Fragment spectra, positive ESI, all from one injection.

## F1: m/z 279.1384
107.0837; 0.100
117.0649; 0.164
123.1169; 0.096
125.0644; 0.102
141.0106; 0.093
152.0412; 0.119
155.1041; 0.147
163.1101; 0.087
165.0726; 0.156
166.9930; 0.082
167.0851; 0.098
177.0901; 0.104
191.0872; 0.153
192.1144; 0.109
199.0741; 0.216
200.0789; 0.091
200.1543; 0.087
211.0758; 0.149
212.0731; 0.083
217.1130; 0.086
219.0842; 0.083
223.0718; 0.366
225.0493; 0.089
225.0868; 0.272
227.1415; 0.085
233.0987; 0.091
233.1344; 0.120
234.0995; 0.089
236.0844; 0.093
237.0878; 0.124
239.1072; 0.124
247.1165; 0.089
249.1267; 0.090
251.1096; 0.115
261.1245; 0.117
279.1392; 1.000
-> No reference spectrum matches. No confident formula. Mass differences fit CH2O to 249.1267, C5H8 to 211.0758. Small ions: 123.1169 C9H15+, 117.0649 C4H9N2O2+. Eluted at 3.9 min.

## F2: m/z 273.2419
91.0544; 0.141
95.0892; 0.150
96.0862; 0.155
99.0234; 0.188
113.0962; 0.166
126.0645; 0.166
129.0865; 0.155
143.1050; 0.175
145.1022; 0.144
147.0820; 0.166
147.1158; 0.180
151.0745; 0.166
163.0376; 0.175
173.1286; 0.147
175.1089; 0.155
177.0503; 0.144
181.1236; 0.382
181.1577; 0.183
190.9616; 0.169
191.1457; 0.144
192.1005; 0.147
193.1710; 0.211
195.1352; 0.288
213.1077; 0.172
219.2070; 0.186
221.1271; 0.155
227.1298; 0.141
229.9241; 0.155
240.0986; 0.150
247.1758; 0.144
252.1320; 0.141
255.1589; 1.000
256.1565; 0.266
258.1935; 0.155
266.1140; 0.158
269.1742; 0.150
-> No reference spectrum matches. No confident formula. Small ions: 113.0962 C7H13O+. Eluted at 4.6 min.

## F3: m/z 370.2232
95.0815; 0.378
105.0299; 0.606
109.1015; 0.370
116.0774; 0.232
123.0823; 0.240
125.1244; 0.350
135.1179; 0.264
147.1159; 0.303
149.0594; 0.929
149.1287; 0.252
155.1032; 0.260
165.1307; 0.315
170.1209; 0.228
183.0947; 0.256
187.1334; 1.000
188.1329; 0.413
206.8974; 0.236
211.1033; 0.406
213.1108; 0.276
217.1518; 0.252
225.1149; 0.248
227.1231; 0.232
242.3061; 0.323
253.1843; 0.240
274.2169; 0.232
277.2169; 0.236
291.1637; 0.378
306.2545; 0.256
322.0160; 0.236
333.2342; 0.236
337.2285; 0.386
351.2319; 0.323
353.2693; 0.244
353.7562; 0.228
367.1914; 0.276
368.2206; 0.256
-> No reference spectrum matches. No confident formula. Small ions: 147.1159 C11H15+, 109.1015 C8H13+. Eluted at 4.9 min.

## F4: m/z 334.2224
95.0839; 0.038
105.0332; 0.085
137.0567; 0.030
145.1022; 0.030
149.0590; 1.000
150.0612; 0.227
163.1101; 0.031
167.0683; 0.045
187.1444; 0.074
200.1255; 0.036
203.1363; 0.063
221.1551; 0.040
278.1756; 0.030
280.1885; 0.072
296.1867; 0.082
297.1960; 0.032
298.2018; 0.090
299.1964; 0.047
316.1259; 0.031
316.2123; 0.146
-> Ion C16H32NO6+, likely [M+H]+ of C16H31NO6; structure open. This scan alone may not settle the call. Confidence 0.87. Eluted at 2.9 min.
Peaks: 105.0332: C7H5O+; 149.0590: C9H9O2+ loss of C7H23NO4; 280.1885: C16H26NO3+ loss of 3 H2O; 298.2018: C16H28NO4+ loss of 2 H2O; 316.2123: C16H30NO5+ loss of H2O

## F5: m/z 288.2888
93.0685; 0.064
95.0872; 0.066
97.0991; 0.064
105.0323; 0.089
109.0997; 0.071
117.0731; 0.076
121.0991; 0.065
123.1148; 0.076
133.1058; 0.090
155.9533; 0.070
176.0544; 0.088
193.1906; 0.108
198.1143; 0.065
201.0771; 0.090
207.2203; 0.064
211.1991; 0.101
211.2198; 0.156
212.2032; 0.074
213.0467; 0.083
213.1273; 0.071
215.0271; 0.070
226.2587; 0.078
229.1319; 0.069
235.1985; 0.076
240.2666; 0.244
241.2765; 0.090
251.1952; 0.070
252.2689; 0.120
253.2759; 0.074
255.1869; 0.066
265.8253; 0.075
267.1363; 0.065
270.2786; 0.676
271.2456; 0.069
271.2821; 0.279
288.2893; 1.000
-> Best ion formula, uncertain: C17H38NO2+. Eluted at 5.4 min.

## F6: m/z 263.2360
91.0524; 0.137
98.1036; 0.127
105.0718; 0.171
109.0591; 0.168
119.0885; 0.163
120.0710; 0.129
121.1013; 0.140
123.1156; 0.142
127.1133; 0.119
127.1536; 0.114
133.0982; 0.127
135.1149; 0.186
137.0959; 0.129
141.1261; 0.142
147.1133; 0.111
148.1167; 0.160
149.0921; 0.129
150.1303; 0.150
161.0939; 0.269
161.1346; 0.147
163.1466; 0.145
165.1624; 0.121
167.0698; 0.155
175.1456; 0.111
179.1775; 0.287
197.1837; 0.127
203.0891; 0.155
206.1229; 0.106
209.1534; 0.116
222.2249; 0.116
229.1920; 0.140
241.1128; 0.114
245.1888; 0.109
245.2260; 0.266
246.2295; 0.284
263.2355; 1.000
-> Best ion formula, uncertain: C18H31O+. Much of the strong signal is not assigned to this ion. Eluted at 6.2 min.

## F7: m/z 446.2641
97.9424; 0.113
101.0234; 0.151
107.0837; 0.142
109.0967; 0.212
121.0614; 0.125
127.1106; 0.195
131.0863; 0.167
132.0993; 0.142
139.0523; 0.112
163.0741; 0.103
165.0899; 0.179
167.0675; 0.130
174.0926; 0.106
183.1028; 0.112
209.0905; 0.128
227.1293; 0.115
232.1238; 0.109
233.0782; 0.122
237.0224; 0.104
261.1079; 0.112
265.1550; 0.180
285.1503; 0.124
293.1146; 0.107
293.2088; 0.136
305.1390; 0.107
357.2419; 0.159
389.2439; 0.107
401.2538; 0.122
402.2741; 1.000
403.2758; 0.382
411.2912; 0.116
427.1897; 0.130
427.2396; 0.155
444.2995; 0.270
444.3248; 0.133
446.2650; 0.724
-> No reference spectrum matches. No confident formula. Mass differences fit CO2 to 402.2741. Small ions: 101.0234 C4H5O3+. Eluted at 4.5 min.

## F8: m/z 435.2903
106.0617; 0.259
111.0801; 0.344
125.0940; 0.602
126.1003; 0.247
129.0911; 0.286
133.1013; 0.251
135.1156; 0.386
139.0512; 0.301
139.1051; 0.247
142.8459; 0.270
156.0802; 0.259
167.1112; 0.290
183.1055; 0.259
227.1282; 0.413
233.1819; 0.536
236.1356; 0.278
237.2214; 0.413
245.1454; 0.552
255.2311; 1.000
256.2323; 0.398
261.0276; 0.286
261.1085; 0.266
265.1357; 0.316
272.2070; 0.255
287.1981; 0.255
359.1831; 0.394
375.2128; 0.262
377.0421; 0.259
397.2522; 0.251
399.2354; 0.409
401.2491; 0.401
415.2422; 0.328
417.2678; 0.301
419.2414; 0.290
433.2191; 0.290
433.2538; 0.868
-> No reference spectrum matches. No confident formula. Small ions: 156.0802 C11H10N+, 135.1156 C10H15+, 133.1013 C10H13+, 129.0911 C7H13O2+. Eluted at 4.6 min.

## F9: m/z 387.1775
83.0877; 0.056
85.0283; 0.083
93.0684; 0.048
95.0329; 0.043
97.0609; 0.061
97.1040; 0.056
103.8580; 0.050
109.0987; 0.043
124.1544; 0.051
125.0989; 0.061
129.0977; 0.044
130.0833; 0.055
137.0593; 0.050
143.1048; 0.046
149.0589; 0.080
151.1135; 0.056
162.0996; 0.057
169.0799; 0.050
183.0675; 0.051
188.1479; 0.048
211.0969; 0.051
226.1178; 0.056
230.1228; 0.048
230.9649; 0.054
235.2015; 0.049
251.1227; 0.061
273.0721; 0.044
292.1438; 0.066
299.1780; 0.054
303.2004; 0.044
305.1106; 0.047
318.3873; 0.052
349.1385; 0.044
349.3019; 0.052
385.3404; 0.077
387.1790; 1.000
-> Best ion formula, uncertain: C20H28NaO6+. Eluted at 5.9 min.

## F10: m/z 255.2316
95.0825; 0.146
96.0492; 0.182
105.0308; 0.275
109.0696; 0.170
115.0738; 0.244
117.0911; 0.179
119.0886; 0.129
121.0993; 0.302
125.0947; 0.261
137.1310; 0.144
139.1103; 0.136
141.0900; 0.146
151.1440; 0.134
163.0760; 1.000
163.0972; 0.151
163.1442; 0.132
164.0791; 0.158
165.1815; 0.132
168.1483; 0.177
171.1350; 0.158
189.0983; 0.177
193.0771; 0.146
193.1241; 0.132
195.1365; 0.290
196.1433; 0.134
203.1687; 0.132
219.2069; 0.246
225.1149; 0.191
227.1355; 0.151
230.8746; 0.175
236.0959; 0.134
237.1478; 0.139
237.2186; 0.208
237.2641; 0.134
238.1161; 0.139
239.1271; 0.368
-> Best ion formula, uncertain: C16H31O2+. Much of the strong signal is not assigned to this ion. Eluted at 4.6 min.

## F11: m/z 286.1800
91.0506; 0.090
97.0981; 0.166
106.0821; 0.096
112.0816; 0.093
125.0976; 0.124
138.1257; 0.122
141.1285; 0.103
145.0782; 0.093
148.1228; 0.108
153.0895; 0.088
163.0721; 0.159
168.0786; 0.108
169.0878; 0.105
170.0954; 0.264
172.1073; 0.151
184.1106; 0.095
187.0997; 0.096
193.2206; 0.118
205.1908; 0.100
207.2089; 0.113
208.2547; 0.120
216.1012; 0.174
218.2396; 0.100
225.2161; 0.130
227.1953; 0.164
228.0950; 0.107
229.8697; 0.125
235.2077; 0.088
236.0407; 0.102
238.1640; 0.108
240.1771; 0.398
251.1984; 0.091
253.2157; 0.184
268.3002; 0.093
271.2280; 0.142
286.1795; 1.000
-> Best ion formula, uncertain: C18H24NO2+. Eluted at 6.0 min.

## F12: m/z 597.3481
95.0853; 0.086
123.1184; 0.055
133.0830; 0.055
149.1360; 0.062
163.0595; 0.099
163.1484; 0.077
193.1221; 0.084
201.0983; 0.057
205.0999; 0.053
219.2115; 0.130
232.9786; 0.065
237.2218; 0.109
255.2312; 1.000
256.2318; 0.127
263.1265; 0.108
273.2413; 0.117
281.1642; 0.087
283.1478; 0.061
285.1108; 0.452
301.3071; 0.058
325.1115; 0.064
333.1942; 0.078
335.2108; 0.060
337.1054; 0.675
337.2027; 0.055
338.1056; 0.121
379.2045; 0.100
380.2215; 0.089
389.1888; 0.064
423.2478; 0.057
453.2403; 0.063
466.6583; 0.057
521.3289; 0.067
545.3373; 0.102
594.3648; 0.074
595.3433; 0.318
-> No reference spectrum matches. No confident formula. Mass differences fit C12H20O10 to 273.2413. Small ions: 163.1484 C12H19+, 95.0853 C7H11+. Eluted at 4.6 min.

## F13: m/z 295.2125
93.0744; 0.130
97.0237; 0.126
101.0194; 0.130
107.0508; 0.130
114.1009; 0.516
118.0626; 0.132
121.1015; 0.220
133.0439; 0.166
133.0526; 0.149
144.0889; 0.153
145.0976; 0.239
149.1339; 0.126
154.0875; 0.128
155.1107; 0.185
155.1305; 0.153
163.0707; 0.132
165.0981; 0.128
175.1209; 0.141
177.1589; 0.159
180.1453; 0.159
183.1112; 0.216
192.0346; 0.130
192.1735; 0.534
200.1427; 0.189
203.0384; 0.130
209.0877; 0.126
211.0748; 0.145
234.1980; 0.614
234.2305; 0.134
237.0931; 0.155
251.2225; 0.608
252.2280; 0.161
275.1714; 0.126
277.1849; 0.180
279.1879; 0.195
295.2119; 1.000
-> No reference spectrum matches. No confident formula. Mass differences fit CO2 to 251.2225. Eluted at 3.7 min.

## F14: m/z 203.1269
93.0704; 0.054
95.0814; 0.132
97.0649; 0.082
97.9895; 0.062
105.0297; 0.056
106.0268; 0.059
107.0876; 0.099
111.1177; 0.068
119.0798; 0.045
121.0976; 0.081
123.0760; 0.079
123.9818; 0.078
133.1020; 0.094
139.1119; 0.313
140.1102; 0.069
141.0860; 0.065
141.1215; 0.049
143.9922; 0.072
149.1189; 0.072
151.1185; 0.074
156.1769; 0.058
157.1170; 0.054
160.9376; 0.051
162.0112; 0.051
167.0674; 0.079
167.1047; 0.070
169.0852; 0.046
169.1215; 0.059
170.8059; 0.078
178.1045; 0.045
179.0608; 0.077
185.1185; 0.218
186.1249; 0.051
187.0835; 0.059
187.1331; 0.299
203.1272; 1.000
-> Best ion formula, uncertain: C10H19O4+. Eluted at 3.6 min.

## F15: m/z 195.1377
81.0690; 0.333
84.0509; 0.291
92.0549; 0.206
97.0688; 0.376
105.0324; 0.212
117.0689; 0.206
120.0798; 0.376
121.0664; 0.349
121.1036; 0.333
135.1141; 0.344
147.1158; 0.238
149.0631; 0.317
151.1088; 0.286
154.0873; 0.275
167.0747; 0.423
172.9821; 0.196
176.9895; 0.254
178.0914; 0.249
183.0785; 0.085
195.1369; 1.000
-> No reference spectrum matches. No confident formula. Small ions: 147.1158 C11H15+, 120.0798 C8H10N+, 81.0690 C6H9+. Eluted at 5.4 min.

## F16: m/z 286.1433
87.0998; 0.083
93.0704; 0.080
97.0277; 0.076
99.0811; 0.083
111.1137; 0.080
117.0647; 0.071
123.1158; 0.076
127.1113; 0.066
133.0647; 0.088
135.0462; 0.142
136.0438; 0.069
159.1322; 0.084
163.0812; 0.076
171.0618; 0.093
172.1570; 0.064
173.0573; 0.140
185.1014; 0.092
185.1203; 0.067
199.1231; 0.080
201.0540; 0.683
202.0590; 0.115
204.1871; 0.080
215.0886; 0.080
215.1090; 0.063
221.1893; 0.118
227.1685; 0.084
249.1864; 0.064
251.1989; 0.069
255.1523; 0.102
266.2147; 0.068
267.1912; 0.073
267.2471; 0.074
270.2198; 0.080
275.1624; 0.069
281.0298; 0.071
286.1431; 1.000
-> Best ion formula, uncertain: C17H20NO3+. Eluted at 5.1 min.

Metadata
Sample origin: Homo sapiens
MS platform: maXis
Preparation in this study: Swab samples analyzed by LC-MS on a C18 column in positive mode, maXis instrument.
Run details: material: skin swab, ear; method: C18 column, positive mode, maXis
Title: Surferbiome London
Tags: surferbiome, american gut
Accession: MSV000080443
